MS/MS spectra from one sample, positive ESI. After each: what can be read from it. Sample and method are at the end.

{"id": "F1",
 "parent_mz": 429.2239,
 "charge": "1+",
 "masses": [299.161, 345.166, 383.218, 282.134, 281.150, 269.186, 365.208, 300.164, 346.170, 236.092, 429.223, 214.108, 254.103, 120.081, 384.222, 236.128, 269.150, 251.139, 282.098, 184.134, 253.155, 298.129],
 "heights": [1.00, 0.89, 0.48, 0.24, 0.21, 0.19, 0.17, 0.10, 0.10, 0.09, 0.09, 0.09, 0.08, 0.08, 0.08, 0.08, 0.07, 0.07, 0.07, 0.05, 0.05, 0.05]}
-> Likely formula C20H32N2O8 ([M+H]+, ion C20H33N2O8+). Likely class: Carboxylic acids and derivatives. Estimated probability 0.88. It comes off at 3.4 min.
Peaks:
184.134 C10H18NO2+
214.108 C10H16NO4+
236.092 C12H14NO4+ loss of C8H19NO4
236.128 C13H18NO3+ loss of C7H15NO5
251.139 C13H19N2O3+ loss of C7H14O5
253.155 C13H21N2O3+ loss of C7H12O5
254.103 C12H16NO5+ loss of C8H17NO3
269.150 C13H21N2O4+ loss of C7H12O4
269.186 C14H25N2O3+ loss of C6H8O5
281.150 C14H21N2O4+ loss of C6H12O4
282.098 C13H16NO6+ loss of C7H17NO2
282.134 C14H20NO5+ loss of C6H13NO3
298.129 C14H20NO6+ loss of C6H13NO2
299.161 C14H23N2O5+ loss of C6H10O3
345.166 C15H25N2O7+ loss of C5H8O
365.208 C19H29N2O5+ loss of CH2O2 + H2O
383.218 C19H31N2O6+ loss of CH2O2
429.223 precursor

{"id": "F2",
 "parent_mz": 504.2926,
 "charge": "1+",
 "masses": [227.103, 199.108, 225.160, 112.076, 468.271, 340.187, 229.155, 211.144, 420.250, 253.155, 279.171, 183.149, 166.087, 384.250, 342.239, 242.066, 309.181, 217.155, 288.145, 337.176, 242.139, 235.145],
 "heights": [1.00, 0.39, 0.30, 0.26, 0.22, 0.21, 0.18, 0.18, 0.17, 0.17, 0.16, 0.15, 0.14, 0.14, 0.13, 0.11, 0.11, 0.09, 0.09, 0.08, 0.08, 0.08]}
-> Likely formula C23H41N3O9 ([M+H]+, ion C23H42N3O9+). This scan alone may not settle the call. Estimated probability 0.85. It comes off at 3.2 min.
Peaks:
112.076 C6H10NO+
166.087 C9H12NO2+
183.149 C10H19N2O+
199.108 C9H15N2O3+
211.144 C11H19N2O2+
217.155 C10H21N2O3+
225.160 C12H21N2O2+
227.103 C10H15N2O4+
229.155 C11H21N2O3+
235.145 C13H19N2O2+
242.066 C10H12NO6+
242.139 C12H20NO4+
253.155 C13H21N2O3+
279.171 C15H23N2O3+
288.145 C13H22NO6+
309.181 C16H25N2O4+ loss of C7H17NO5
340.187 C16H26N3O5+ loss of C7H16O4
342.239 C17H32N3O4+ loss of C6H10O5
384.250 C19H34N3O5+ loss of C4H8O4
420.250 C22H34N3O5+ loss of CH8O4
468.271 C23H38N3O7+ loss of 2 H2O

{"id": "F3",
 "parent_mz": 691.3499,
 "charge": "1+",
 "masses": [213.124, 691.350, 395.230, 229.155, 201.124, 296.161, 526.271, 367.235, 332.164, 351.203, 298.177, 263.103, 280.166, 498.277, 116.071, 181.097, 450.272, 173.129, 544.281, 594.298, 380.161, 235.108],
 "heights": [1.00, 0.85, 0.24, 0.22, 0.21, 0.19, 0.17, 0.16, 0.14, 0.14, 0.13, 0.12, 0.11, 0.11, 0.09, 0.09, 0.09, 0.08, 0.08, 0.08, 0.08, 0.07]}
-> Ion formula probably C33H51N6O8S+. Estimated probability 0.70. It comes off at 3.4 min.
Peaks:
116.071 C5H10NO2+
173.129 C8H17N2O2+
181.097 C9H13N2O2+
201.124 C9H17N2O3+
213.124 C10H17N2O3+
229.155 C11H21N2O3+
235.108 C12H15N2O3+
263.103 C13H15N2O4+
280.166 C14H22N3O3+
296.161 C14H22N3O4+
298.177 C14H24N3O4+
351.203 C17H27N4O4+
367.235 C18H31N4O4+
395.230 C19H31N4O5+
450.272 C22H36N5O5+
691.350 precursor

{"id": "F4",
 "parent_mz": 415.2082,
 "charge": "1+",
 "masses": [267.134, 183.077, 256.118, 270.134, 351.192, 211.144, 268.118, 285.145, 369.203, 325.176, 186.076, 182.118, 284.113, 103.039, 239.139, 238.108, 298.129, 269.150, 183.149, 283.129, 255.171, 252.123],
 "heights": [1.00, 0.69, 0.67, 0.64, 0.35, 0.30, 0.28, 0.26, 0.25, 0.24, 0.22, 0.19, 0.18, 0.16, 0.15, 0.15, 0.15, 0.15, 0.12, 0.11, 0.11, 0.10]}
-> Likely formula C19H30N2O8 ([M+H]+, ion C19H31N2O8+). Estimated probability 0.89. It comes off at 3.5 min.
Peaks:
103.039 C4H7O3+
182.118 C10H16NO2+
183.077 C8H11N2O3+
183.149 C10H19N2O+
186.076 C8H12NO4+
211.144 C11H19N2O2+
238.108 C12H16NO4+ loss of C7H15NO4
239.139 C12H19N2O3+ loss of C7H12O5
252.123 C13H18NO4+ loss of C6H13NO4
255.171 C13H23N2O3+ loss of C6H8O5
256.118 C12H18NO5+ loss of C7H13NO3
267.134 C13H19N2O4+ loss of C6H12O4
268.118 C13H18NO5+ loss of C6H13NO3
269.150 C13H21N2O4+ loss of C6H10O4
270.134 C13H20NO5+ loss of C6H11NO3
283.129 C13H19N2O5+ loss of C6H12O3
284.113 C13H18NO6+ loss of C6H13NO2
285.145 C13H21N2O5+ loss of C6H10O3
298.129 C14H20NO6+ loss of C5H11NO2
325.176 C16H25N2O5+ loss of C3H6O3
351.192 C18H27N2O5+ loss of CH2O2 + H2O
369.203 C18H29N2O6+ loss of CH2O2

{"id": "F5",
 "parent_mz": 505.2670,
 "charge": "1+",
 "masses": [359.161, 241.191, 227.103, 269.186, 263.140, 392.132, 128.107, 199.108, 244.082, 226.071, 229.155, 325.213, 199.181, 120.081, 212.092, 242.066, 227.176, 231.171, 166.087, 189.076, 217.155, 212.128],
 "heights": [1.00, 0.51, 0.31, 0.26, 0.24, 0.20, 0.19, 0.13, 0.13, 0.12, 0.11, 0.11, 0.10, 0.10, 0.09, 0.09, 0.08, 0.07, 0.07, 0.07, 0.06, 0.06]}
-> Likely formula C25H36N4O7 ([M+H]+, ion C25H37N4O7+). Estimated probability 0.72. It comes off at 3.3 min.
Peaks:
128.107 C7H14NO+
166.087 C9H12NO2+
189.076 C8H13O5+
199.108 C9H15N2O3+
199.181 C11H23N2O+
212.092 C10H14NO4+
212.128 C11H18NO3+
217.155 C10H21N2O3+
226.071 C10H12NO5+
227.103 C10H15N2O4+
227.176 C12H23N2O2+
229.155 C11H21N2O3+
231.171 C11H23N2O3+
241.191 C13H25N2O2+
242.066 C10H12NO6+
244.082 C10H14NO6+
263.140 C14H19N2O3+
269.186 C14H25N2O3+
325.213 C17H29N2O4+ loss of C8H8N2O3
359.161 C19H23N2O5+ loss of C6H14N2O2
392.132 C17H20N4O7+•

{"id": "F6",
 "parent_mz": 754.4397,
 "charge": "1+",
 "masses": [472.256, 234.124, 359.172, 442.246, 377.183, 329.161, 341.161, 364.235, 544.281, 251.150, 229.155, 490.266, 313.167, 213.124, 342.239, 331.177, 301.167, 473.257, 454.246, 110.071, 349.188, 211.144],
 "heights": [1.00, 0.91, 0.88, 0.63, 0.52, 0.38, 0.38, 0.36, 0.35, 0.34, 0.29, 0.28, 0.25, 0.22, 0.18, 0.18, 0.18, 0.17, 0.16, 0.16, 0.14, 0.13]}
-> Low-mass fragments fit 110.071 C5H8N3+. It comes off at 3.3 min.

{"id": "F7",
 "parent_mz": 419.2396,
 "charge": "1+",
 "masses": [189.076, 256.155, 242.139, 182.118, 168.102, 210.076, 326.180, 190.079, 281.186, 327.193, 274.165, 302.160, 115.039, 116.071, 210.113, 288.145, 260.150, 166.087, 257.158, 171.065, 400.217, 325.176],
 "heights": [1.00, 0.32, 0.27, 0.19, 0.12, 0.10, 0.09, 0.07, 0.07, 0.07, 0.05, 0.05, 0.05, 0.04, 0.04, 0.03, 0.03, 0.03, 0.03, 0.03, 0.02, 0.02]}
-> Ion formula probably C19H35N2O8+. Estimated probability 0.65. It comes off at 3.1 min.
Peaks:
115.039 C5H7O3+
116.071 C5H10NO2+
168.102 C9H14NO2+
182.118 C10H16NO2+
189.076 C8H13O5+
210.076 C10H12NO4+
242.139 C12H20NO4+ loss of C7H15NO4
256.155 C13H22NO4+ loss of C6H13NO4
274.165 C13H24NO5+ loss of C6H11NO3
281.186 C15H25N2O3+ loss of C4H10O5
302.160 C14H24NO6+ loss of C5H11NO2

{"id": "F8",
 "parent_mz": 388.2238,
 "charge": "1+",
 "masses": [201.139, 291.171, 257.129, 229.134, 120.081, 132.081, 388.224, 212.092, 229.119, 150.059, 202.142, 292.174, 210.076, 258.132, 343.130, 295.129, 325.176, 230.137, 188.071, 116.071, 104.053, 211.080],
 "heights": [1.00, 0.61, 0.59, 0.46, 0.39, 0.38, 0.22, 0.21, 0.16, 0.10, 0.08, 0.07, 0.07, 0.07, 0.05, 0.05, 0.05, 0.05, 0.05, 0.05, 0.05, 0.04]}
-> Likely formula C21H29N3O4 ([M+H]+, ion C21H30N3O4+). Likely class: Carboxylic acids and derivatives. Estimated probability 0.85. It comes off at 3.3 min.
Peaks:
116.071 C5H10NO2+
132.081 C9H10N+
188.071 C11H10NO2+
201.139 C13H17N2+ loss of C8H13NO4
210.076 C10H12NO4+ loss of C11H18N2
212.092 C10H14NO4+ loss of C11H16N2
229.119 C10H17N2O4+ loss of C11H13N
229.134 C14H17N2O+ loss of C7H13NO3
257.129 C15H17N2O2+ loss of C6H13NO2
291.171 C16H23N2O3+ loss of C5H7NO
388.224 precursor

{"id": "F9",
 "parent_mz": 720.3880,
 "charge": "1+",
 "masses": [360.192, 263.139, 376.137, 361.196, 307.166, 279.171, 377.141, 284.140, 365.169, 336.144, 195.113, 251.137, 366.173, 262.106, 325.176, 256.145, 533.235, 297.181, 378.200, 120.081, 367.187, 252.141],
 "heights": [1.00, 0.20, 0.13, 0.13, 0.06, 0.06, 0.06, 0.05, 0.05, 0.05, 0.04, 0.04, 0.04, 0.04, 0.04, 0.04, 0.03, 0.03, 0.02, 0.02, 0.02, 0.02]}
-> Ion formula probably C32H55N7NaO10+. This spectrum alone may not be enough to confirm it. Estimated probability 0.53. It comes off at 3.1 min.
Peaks:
195.113 C10H15N2O2+
251.137 C11H20N2NaO3+
263.139 C14H19N2O3+
279.171 C15H23N2O3+
284.140 C16H18N3O2+

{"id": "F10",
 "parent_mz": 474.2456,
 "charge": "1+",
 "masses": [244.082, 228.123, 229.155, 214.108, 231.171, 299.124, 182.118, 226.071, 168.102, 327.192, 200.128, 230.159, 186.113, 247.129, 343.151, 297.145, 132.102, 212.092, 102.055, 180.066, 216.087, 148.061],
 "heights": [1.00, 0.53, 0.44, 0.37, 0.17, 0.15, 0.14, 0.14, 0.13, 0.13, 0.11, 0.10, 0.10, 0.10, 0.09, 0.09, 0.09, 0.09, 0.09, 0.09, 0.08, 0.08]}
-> Ion formula probably C21H36N3O9+. Estimated probability 0.64. It comes off at 3.2 min.
Peaks:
102.055 C4H8NO2+
132.102 C6H14NO2+
148.061 C5H10NO4+
168.102 C9H14NO2+
180.066 C9H10NO3+
182.118 C10H16NO2+
186.113 C9H16NO3+
200.128 C10H18NO3+
212.092 C10H14NO4+
214.108 C10H16NO4+
216.087 C9H14NO5+
226.071 C10H12NO5+
228.123 C11H18NO4+
229.155 C11H21N2O3+
231.171 C11H23N2O3+
244.082 C10H14NO6+
247.129 C10H19N2O5+
297.145 C14H21N2O5+ loss of C7H15NO4
299.124 C13H19N2O6+ loss of C8H17NO3
327.192 C16H27N2O5+ loss of C5H9NO4
343.151 C15H23N2O7+ loss of C6H13NO2

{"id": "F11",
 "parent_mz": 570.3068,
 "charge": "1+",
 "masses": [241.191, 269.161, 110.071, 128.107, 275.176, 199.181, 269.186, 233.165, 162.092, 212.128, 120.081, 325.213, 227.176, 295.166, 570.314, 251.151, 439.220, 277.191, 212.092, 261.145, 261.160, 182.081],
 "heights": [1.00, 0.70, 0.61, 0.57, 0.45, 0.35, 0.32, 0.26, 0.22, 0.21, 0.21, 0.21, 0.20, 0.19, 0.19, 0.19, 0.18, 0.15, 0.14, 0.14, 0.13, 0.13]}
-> Low-mass fragments fit 128.107 C7H14NO+, 110.071 C5H8N3+. It comes off at 3.4 min.

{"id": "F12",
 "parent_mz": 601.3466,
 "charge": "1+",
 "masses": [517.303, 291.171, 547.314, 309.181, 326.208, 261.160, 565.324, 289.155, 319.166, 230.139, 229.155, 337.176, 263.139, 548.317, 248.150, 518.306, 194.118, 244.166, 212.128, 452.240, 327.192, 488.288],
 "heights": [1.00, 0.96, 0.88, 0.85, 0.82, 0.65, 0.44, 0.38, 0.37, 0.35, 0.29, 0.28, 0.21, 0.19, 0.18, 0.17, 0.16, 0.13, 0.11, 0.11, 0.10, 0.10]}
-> Likely formula C28H48N4O10 ([M+H]+, ion C28H49N4O10+). Estimated probability 0.72. It comes off at 3.2 min.
Peaks:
194.118 C11H16NO2+
212.128 C11H18NO3+
229.155 C11H21N2O3+
230.139 C11H20NO4+
244.166 C11H22N3O3+
248.150 C11H22NO5+
261.160 C15H21N2O2+
263.139 C14H19N2O3+
289.155 C16H21N2O3+
291.171 C16H23N2O3+
309.181 C16H25N2O4+
319.166 C17H23N2O4+
326.208 C16H28N3O4+
327.192 C16H27N2O5+
337.176 C17H25N2O5+
452.240 C22H34N3O7+ loss of C6H15NO3
547.314 C28H43N4O7+ loss of 3 H2O
565.324 C28H45N4O8+ loss of 2 H2O

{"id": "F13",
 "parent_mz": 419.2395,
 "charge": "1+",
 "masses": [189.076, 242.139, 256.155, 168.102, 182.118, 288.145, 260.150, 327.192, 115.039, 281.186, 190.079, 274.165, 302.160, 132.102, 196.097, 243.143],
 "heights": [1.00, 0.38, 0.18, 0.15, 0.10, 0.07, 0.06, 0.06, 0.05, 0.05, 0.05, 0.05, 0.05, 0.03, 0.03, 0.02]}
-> Ion formula probably C19H35N2O8+. Estimated probability 0.65. It comes off at 3.3 min.
Peaks:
115.039 C5H7O3+
168.102 C9H14NO2+
182.118 C10H16NO2+
189.076 C8H13O5+
242.139 C12H20NO4+ loss of C7H15NO4
256.155 C13H22NO4+ loss of C6H13NO4
260.150 C12H22NO5+ loss of C7H13NO3
274.165 C13H24NO5+ loss of C6H11NO3
281.186 C15H25N2O3+ loss of C4H10O5
288.145 C13H22NO6+ loss of C6H13NO2
302.160 C14H24NO6+ loss of C5H11NO2
327.192 C16H27N2O5+ loss of C3H8O3

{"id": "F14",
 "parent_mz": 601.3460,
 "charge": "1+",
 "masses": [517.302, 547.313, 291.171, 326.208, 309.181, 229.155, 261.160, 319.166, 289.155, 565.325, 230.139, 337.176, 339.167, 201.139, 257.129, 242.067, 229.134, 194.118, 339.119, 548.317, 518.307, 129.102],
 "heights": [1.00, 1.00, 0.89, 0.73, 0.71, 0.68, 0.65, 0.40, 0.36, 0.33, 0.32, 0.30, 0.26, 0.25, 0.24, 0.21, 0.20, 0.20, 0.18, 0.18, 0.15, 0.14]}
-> Ion formula probably C28H49N4O10+. This scan alone may not settle the call. Estimated probability 0.73. It comes off at 3.4 min.
Peaks:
194.118 C11H16NO2+
201.139 C13H17N2+
229.134 C14H17N2O+
229.155 C11H21N2O3+
230.139 C11H20NO4+
242.067 C10H12NO6+
257.129 C15H17N2O2+
261.160 C15H21N2O2+
289.155 C16H21N2O3+
291.171 C16H23N2O3+
309.181 C16H25N2O4+
319.166 C17H23N2O4+
326.208 C16H28N3O4+
337.176 C17H25N2O5+
339.119 C15H19N2O7+
339.167 C15H23N4O5+
547.313 C28H43N4O7+ loss of 3 H2O
565.325 C28H45N4O8+ loss of 2 H2O

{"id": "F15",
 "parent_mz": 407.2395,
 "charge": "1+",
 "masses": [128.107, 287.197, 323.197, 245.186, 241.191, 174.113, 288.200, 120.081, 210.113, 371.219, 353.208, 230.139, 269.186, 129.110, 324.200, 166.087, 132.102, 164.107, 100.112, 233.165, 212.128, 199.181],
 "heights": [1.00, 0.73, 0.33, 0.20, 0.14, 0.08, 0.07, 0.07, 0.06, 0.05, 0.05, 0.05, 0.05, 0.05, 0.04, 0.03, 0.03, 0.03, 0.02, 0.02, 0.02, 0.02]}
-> Likely formula C18H34N2O8 ([M+H]+, ion C18H35N2O8+). Estimated probability 0.88. It comes off at 3.2 min.
Peaks:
128.107 C7H14NO+
174.113 C8H16NO3+
210.113 C11H16NO3+ loss of C7H19NO5
230.139 C11H20NO4+ loss of C7H15NO4
241.191 C13H25N2O2+ loss of C5H10O6
245.186 C12H25N2O3+ loss of C6H10O5
269.186 C14H25N2O3+ loss of C4H10O5
287.197 C14H27N2O4+ loss of C4H8O4
323.197 C17H27N2O4+ loss of CH8O4
353.208 C18H29N2O5+ loss of 3 H2O
371.219 C18H31N2O6+ loss of 2 H2O

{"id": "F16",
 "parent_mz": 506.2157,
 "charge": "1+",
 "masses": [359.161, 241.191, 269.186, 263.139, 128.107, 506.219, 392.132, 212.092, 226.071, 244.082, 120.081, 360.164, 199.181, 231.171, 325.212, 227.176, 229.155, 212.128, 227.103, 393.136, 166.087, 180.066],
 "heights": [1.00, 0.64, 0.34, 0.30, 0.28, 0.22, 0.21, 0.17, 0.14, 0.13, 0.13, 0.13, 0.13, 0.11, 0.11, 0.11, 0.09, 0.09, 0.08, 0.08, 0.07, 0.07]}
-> Ion formula probably C24H32N3O9+. This scan alone may not settle the call. Estimated probability 0.55. It comes off at 3.3 min.
Peaks:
128.107 C7H14NO+
166.087 C9H12NO2+
180.066 C9H10NO3+
199.181 C11H23N2O+
212.092 C10H14NO4+
212.128 C11H18NO3+
226.071 C10H12NO5+
227.103 C10H15N2O4+
227.176 C12H23N2O2+
229.155 C11H21N2O3+
231.171 C11H23N2O3+
241.191 C13H25N2O2+
244.082 C10H14NO6+
263.139 C14H19N2O3+
269.186 C14H25N2O3+
359.161 C19H23N2O5+ loss of C5H9NO4
506.219 precursor

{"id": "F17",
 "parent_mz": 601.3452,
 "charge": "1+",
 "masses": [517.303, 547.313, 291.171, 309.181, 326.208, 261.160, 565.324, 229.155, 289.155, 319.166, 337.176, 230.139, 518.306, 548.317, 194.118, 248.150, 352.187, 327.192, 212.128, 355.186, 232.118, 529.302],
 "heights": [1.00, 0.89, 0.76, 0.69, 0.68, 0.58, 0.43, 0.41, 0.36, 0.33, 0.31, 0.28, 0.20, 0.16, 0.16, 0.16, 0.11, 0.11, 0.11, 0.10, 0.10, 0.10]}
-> Likely formula C28H48N4O10 ([M+H]+, ion C28H49N4O10+). Estimated probability 0.72. It comes off at 3.3 min.
Peaks:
194.118 C11H16NO2+
212.128 C11H18NO3+
229.155 C11H21N2O3+
230.139 C11H20NO4+
232.118 C10H18NO5+
248.150 C11H22NO5+
261.160 C15H21N2O2+
289.155 C16H21N2O3+
291.171 C16H23N2O3+
309.181 C16H25N2O4+
319.166 C17H23N2O4+
326.208 C16H28N3O4+
327.192 C16H27N2O5+
337.176 C17H25N2O5+
352.187 C17H26N3O5+
355.186 C17H27N2O6+
547.313 C28H43N4O7+ loss of 3 H2O
565.324 C28H45N4O8+ loss of 2 H2O

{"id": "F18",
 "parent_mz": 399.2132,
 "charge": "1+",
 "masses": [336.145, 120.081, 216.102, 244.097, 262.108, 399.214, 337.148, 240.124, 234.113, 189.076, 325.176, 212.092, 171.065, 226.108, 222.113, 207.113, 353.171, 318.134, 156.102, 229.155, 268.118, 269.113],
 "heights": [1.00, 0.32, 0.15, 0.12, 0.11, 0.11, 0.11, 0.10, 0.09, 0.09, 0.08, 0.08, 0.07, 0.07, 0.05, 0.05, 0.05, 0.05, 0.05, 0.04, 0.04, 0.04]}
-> Ion formula probably C19H31N2O7+. Estimated probability 0.55. It comes off at 3.1 min.
Peaks:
156.102 C8H14NO2+
171.065 C8H11O4+
189.076 C8H13O5+
207.113 C11H15N2O2+ loss of C8H16O5
212.092 C10H14NO4+ loss of C9H17NO3
216.102 C13H14NO2+ loss of C6H17NO5
222.113 C12H16NO3+ loss of C7H15NO4
226.108 C11H16NO4+ loss of C8H15NO3
229.155 C11H21N2O3+ loss of C8H10O4
234.113 C13H16NO3+ loss of C6H15NO4
240.124 C12H18NO4+ loss of C7H13NO3
268.118 C13H18NO5+ loss of C6H13NO2
318.134 C17H20NO5+ loss of C2H11NO2
325.176 C16H25N2O5+ loss of C3H6O2
336.145 C17H22NO6+ loss of C2H9NO
353.171 C17H25N2O6+ loss of C2H6O
399.214 precursor

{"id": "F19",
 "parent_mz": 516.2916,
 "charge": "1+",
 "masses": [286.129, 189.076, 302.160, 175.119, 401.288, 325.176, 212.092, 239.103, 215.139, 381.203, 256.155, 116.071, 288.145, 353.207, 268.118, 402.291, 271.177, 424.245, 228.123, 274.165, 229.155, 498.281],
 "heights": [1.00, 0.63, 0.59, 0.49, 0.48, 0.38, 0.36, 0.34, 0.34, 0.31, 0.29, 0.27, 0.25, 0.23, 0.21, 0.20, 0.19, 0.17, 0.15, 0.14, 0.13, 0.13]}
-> Ion formula probably C24H42N3O9+. This scan alone may not settle the call. Estimated probability 0.71. It comes off at 3.3 min.
Peaks:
116.071 C5H10NO2+
189.076 C8H13O5+
212.092 C10H14NO4+
215.139 C10H19N2O3+
228.123 C11H18NO4+
229.155 C11H21N2O3+
239.103 C11H15N2O4+
256.155 C13H22NO4+
268.118 C13H18NO5+
274.165 C13H24NO5+
286.129 C13H20NO6+
288.145 C13H22NO6+
302.160 C14H24NO6+
325.176 C16H25N2O5+ loss of C8H17NO4
353.207 C18H29N2O5+ loss of C6H13NO4
381.203 C19H29N2O6+ loss of C5H13NO3
424.245 C21H34N3O6+ loss of C3H8O3
498.281 C24H40N3O8+ loss of H2O

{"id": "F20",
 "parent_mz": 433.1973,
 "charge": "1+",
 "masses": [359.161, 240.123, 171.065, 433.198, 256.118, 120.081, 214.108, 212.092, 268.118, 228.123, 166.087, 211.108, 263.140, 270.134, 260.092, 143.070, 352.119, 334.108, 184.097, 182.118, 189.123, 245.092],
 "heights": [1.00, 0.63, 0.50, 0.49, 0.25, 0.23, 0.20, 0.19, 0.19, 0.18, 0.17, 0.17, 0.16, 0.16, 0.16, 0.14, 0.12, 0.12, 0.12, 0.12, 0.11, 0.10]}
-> Likely formula C22H28N2O7 ([M+H]+, ion C22H29N2O7+). Estimated probability 0.73. It comes off at 3.4 min.
Peaks:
143.070 C7H11O3+
166.087 C9H12NO2+
171.065 C8H11O4+
182.118 C10H16NO2+
184.097 C9H14NO3+
189.123 C8H17N2O3+
211.108 C10H15N2O3+
212.092 C10H14NO4+
214.108 C10H16NO4+
228.123 C11H18NO4+
240.123 C12H18NO4+ loss of C10H11NO3
245.092 C13H13N2O3+ loss of C9H16O4
256.118 C12H18NO5+ loss of C10H11NO2
260.092 C14H14NO4+ loss of C8H15NO3
263.140 C14H19N2O3+ loss of C8H10O4
268.118 C13H18NO5+ loss of C9H11NO2
270.134 C13H20NO5+ loss of C9H9NO2
334.108 C20H16NO4+ loss of C2H13NO3
352.119 C20H18NO5+ loss of C2H11NO2
359.161 C19H23N2O5+ loss of C3H6O2
433.198 precursor

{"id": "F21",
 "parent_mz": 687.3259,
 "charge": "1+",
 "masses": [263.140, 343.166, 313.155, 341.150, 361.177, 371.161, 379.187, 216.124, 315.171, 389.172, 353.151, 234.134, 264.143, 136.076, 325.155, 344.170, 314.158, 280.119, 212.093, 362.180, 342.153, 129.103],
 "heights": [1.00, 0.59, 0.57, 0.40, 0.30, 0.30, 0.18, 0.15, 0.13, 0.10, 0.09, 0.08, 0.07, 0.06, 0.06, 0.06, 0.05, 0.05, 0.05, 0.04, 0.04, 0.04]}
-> Likely formula C34H46N4O11 ([M+H]+, ion C34H47N4O11+). Likely class: Carboxylic acids and derivatives. Estimated probability 0.87. It comes off at 3.2 min.
Peaks:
136.076 C8H10NO+
212.093 C10H14NO4+
216.124 C10H18NO4+
234.134 C10H20NO5+
263.140 C14H19N2O3+
280.119 C14H18NO5+
313.155 C18H21N2O3+
315.171 C18H23N2O3+
325.155 C19H21N2O3+
341.150 C19H21N2O4+
343.166 C19H23N2O4+
353.151 C20H21N2O4+
361.177 C19H25N2O5+
371.161 C20H23N2O5+
379.187 C19H27N2O6+
389.172 C20H25N2O6+

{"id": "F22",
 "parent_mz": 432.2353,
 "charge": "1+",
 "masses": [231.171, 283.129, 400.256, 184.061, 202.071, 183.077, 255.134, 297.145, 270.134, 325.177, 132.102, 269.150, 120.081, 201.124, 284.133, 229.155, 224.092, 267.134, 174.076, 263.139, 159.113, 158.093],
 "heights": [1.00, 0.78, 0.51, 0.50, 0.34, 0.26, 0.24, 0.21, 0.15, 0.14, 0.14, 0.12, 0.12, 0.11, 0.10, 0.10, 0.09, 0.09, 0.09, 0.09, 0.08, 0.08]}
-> Likely formula C19H33N3O8 ([M+H]+, ion C19H34N3O8+). Estimated probability 0.86. It comes off at 3.2 min.
Peaks:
132.102 C6H14NO2+
158.093 C6H12N3O2+
159.113 C7H15N2O2+
174.076 C7H12NO4+
183.077 C8H11N2O3+
184.061 C8H10NO4+
201.124 C9H17N2O3+
202.071 C8H12NO5+
224.092 C11H14NO4+
229.155 C11H21N2O3+
231.171 C11H23N2O3+
255.134 C12H19N2O4+ loss of C7H15NO4
267.134 C13H19N2O4+ loss of C6H15NO4
269.150 C13H21N2O4+ loss of C6H13NO4
270.134 C13H20NO5+ loss of C6H14N2O3
283.129 C13H19N2O5+ loss of C6H15NO3
297.145 C14H21N2O5+ loss of C5H13NO3
325.177 C16H25N2O5+ loss of C3H9NO3

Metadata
Mass spectrometer: Q Exactive
Preparation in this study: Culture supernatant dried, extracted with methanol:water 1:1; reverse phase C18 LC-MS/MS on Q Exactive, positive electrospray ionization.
Extract: methanol-water (1:1)
Run type: medium control
Method: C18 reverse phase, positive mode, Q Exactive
Project: Populus trees 153 microbial isolates
Accession: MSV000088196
